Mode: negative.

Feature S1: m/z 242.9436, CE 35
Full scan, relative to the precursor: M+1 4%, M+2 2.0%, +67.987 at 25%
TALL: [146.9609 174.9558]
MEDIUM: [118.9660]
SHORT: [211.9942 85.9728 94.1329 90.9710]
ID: Reads as inorganic or metal-containing ion. Estimated probability 0.80. Retention 5.5 min.

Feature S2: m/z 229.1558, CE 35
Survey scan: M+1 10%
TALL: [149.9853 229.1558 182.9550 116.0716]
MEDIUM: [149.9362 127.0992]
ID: Best ion formula, uncertain: C11H21N2O3-. A better scan would help confirm this. Much of the strong signal is not assigned to this ion. Retention 5.5 min.

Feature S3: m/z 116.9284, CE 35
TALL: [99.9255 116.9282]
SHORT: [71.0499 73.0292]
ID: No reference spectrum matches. Formula: undetermined. Retention 5.5 min.

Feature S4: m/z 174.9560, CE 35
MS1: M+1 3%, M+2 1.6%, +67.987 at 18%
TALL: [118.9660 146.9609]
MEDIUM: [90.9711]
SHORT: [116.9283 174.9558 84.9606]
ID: Likely calcium adduct ion: CaC3H3O6-. Estimated probability 0.89. Retention 5.5 min.

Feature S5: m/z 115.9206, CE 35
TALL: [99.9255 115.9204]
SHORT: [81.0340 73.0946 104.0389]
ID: Reads as inorganic or metal-containing ion. A better scan would help confirm this. Estimated probability 0.78. Retention 5.5 min.

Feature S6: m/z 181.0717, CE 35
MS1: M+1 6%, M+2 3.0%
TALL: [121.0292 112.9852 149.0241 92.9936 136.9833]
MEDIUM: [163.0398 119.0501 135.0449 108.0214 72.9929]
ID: Best ion formula, uncertain: C6H13O6-. Much of the strong signal is not assigned to this ion. Retention 5.5 min.

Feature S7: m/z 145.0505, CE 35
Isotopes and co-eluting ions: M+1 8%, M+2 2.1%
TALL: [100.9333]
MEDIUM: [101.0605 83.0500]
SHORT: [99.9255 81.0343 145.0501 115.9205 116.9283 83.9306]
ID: Ion formula C6H9O4-; adduct and structure open. Much of the strong signal is not assigned to this ion. Retention 5.5 min.

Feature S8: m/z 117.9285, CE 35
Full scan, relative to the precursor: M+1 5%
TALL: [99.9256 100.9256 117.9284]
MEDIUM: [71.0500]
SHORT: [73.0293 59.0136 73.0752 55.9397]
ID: Reads as inorganic or metal-containing ion. Estimated probability 0.80. Retention 5.5 min.

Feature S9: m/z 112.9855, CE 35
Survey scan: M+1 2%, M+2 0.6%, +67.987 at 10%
TALL: [68.9955 [CF3- loss of CO2]]
SHORT: [84.9905 [CF3O- loss of CO] 69.0344 112.9851 [C2F3O2- precursor]]
ID: [M-H]- of C2HF3O2, probably Trifluoroacetic acid, O=C(O)C(F)(F)F. Likely class: Carboxylic acids and derivatives. Estimated probability 0.81. Retention 5.5 min.
Candidates for C2HF3O2 [M-H]-, with the chance of each: Trifluoroacetic acid, O=C(O)C(F)(F)F, p=0.81 | none of these, p=0.19

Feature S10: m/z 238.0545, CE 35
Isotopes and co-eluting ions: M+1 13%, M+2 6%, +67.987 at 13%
TALL: [160.0765 [C10H10NO- loss of CH2O2S]]
MEDIUM: [116.9283]
SHORT: [194.8429 69.8946 72.9720 157.8283 61.0152 63.0084 [CH3O3-]]
ID: Best ion formula, uncertain: C11H12NO3S-. Estimated probability 0.51. Retention 5.5 min.
Candidates for C11H13NO3S [M-H]-, with the chance of each: COc1cccc(C2NC(C(=O)O)CS2)c1, p=0.12 | none of these, p=0.88

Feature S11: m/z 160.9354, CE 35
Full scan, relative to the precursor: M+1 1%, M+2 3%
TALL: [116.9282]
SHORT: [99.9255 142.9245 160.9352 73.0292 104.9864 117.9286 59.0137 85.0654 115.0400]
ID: Reads as inorganic or metal-containing ion. Estimated probability 0.80. Retention 5.5 min.

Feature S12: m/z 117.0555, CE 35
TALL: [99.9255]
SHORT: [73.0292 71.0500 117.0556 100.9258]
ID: Ion formula C5H9O3-; adduct and structure open. A better scan would help confirm this. Much of the strong signal is not assigned to this ion. The spectrum may be mixed. Retention 5.5 min.

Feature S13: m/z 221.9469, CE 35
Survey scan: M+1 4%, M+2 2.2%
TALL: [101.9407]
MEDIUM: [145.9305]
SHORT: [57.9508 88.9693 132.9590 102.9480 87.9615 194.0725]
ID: Reads as inorganic or metal-containing ion. Estimated probability 0.80. Retention 5.5 min.

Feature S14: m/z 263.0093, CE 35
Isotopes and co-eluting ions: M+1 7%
TALL: [199.0374 62.9639 80.9744 [H2O3P-]]
MEDIUM: [195.0523]
SHORT: [263.0092 [C5H13O8P2- precursor] 78.9587 [O3P-] 180.0288 104.9286 199.0606 171.8807]
ID: Best ion formula, uncertain: C5H13O8P2-. Estimated probability 0.89. Retention 5.5 min.

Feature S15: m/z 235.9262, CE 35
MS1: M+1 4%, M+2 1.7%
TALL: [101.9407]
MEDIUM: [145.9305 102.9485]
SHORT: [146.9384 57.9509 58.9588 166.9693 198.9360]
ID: Reads as inorganic or metal-containing ion. Estimated probability 0.80. Retention 5.6 min.

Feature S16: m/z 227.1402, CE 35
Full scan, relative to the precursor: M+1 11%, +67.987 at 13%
TALL: [114.0558 [C5H8NO2-] 227.1400 [C11H19N2O3- precursor] 82.0659 [C5H8N-]]
MEDIUM: [78.9588 180.9122 152.9173]
SHORT: [183.1140 [C9H15N2O2- loss of C2H4O] 181.0504 66.0347 [C4H4N-] 84.0815 [C5H10N-]]
ID: Likely Leucylproline, CC(C)CC(N)C(=O)N1CCCC1C(=O)O or a close isomer (C11H20N2O3, [M-H]-). Likely class: Carboxylic acids and derivatives. Estimated probability 0.75. Retention 5.6 min.
Candidates for C11H20N2O3 [M-H]-, with the chance of each: Leucylproline, CC(C)CC(N)C(=O)N1CCCC1C(=O)O, p=0.75 | H-Ile-Pro-OH, CCC(C)C(N)C(=O)N1CCCC1C(=O)O, p=0.07 | none of these, p=0.18

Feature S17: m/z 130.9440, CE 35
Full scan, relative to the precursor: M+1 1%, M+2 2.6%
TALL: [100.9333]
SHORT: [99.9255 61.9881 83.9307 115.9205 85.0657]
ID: Reads as inorganic or metal-containing ion. Estimated probability 0.80. Retention 5.6 min.

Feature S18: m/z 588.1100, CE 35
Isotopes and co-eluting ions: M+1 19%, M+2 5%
TALL: [150.0418 [C5H4N5O-]]
MEDIUM: [78.9587 [O3P-] 133.0152]
SHORT: [211.0011 [C5H8O7P-] 588.1098 [C19H23N7O13P- precursor] 344.0399 96.9692 [H2O4P-] 111.0196 [C4H3N2O2-] 192.9904 362.0507]
ID: C19H23N7O13P-; most likely C19H24N7O13P as [M-H]-. No structure assigned. Likely class: Purine nucleotides. Estimated probability 0.79. Retention 5.6 min.
Candidates for C19H24N7O13P [M-H]-, with the chance of each: Nc1nc2c(ncn2C2OC(CO)C(OP(=O)(O)OCC3OC(n4ccc(=O)[nH]c4=O)C(O)C3O)C2O)c(=O)[nH]1, p=0.30 | Nc1nc2c(ncn2C2OC(COP(=O)(O)OC3C(CO)OC(n4ccc(=O)[nH]c4=O)C3O)C(O)C2O)c(=O)[nH]1, p=0.09 | N=c1nc(O)c2ncn(C3OC(COP(=O)(O)OC4C(O)C(CO)OC4n4ccc(O)nc4=O)C(O)C3O)c2[nH]1, p=0.07 | none of these, p=0.54

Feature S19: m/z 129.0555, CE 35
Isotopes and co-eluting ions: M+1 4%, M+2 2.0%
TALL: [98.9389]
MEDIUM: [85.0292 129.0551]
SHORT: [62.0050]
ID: Best ion formula, uncertain: C6H9O3-. A better scan would help confirm this. Much of the strong signal is not assigned to this ion. Retention 5.6 min.

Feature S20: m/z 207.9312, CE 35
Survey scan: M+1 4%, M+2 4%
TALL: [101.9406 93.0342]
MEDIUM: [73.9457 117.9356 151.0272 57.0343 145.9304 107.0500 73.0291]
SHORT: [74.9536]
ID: Likely iron adduct ion: FeC3H4O7-. Estimated probability 0.71. Retention 5.6 min.

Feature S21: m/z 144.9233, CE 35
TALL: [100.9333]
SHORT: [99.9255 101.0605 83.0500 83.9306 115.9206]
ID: Reads as inorganic or metal-containing ion. Estimated probability 0.80. The spectrum may be mixed. Retention 5.6 min.

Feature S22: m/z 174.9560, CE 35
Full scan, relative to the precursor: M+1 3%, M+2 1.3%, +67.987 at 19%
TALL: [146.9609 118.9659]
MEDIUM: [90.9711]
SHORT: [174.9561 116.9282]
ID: Likely calcium adduct ion: CaC3H3O6-. Estimated probability 0.89. Retention 5.6 min.

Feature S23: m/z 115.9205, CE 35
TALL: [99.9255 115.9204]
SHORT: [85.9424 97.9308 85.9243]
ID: Reads as inorganic or metal-containing ion. Estimated probability 0.65. Retention 5.6 min.

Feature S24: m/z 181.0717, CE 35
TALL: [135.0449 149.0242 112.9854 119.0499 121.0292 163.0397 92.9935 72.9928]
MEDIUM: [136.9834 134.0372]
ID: Best ion formula, uncertain: C6H13O6-. Much of the strong signal is not assigned to this ion. The spectrum may be mixed. Retention 5.6 min.

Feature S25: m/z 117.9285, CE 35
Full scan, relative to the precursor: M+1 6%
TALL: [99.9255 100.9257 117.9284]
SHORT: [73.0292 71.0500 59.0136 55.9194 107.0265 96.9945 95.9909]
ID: Reads as inorganic or metal-containing ion. Estimated probability 0.80. Retention 5.6 min.

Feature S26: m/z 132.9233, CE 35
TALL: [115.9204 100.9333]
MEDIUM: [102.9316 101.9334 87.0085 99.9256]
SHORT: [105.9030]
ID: Reads as inorganic or metal-containing ion. Estimated probability 0.80. Retention 5.6 min.

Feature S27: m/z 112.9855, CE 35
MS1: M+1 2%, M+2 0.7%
TALL: [68.9955 [CF3- loss of CO2]]
SHORT: [84.9904 [CF3O- loss of CO] 69.0345 112.9852 [C2F3O2- precursor]]
ID: [M-H]- of C2HF3O2, probably Trifluoroacetic acid, O=C(O)C(F)(F)F. Likely class: Carboxylic acids and derivatives. Estimated probability 0.81. Retention 5.6 min.
Candidates for C2HF3O2 [M-H]-, with the chance of each: Trifluoroacetic acid, O=C(O)C(F)(F)F, p=0.81 | none of these, p=0.19

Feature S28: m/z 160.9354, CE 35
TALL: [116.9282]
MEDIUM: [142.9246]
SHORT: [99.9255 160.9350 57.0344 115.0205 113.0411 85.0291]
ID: Reads as inorganic or metal-containing ion. Estimated probability 0.80. Retention 5.6 min.

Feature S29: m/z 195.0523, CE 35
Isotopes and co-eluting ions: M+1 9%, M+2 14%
TALL: [195.0521 [C7H7N4O3- precursor] 180.0287 [C6H4N4O3-•] 104.9287]
MEDIUM: [137.0227 [C5H3N3O2-•] 108.0453 [C6H6NO- loss of CHN3O2]]
SHORT: [132.9350 89.0240 [C3H5O3-] 87.9033 134.1305 185.0480]
ID: C7H7N4O3-; most likely C7H8N4O3 as [M-H]-. No structure assigned. Likely class: Imidazopyrimidines. Estimated probability 0.78. Retention 5.6 min.
Candidates for C7H8N4O3 [M-H]-, with the chance of each: 6,8-dihydroxy-3,7-dimethylpurin-2-one, Cn1c(=O)[nH]c(=O)c2c1[nH]c(=O)n2C, p=0.30 | 1,7-dimethyluric acid, Cn1c(=O)[nH]c2[nH]c(=O)n(C)c2c1=O, p=0.07 | 1,3-dimethyluric acid, Cn1c(=O)c2[nH]c(=O)[nH]c2n(C)c1=O, p=0.06 | none of these, p=0.57

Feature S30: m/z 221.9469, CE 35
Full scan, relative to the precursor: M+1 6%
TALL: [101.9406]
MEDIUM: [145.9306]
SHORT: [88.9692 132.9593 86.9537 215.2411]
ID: Reads as inorganic or metal-containing ion. Estimated probability 0.80. Retention 5.6 min.

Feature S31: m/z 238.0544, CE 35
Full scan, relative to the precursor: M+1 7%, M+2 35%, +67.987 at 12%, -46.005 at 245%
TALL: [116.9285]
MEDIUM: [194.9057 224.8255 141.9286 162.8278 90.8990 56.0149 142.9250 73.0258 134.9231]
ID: Ion formula C11H12NO3S-; adduct and structure open. A better scan would help confirm this. Much of the strong signal is not assigned to this ion. Retention 5.6 min.

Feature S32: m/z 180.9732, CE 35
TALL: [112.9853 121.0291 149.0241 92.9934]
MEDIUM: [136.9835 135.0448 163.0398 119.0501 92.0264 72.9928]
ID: Best ion formula, uncertain: C3HF3NaO4-. This ion alone may not settle the call. Much of the strong signal is not assigned to this ion. The spectrum may be mixed. Retention 5.6 min.

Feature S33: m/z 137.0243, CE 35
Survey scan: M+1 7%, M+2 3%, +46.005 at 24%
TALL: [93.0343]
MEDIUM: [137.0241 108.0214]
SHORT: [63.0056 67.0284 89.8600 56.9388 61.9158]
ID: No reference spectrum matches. Candidate ion formulas, none certain: C7H5O3- (47% of fragment height). If right, neutral C7H6O3, [M-H]-. Losses from the precursor: CO2 to 93.0343. Retention 5.6 min.

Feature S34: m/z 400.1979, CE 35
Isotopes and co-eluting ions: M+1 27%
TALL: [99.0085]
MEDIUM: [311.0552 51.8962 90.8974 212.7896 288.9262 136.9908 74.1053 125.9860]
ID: Best ion formula, uncertain: C19H30NO8-. A better scan would help confirm this. Much of the strong signal is not assigned to this ion. Retention 5.6 min.

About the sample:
Source: Homo sapiens
Mass spectrometer: Thermo Fusion Tribrid Orbitrap
This injection: treatment: after FMT-AID; material: colon biopsy; clinical group: ulcerative colitis; factor: Post-FMT; sample source: Biopsy; chromatography: Reversed phase; ACQUITY UPLC CSH C18 (100 x 1 mm, 1.7 um)
Data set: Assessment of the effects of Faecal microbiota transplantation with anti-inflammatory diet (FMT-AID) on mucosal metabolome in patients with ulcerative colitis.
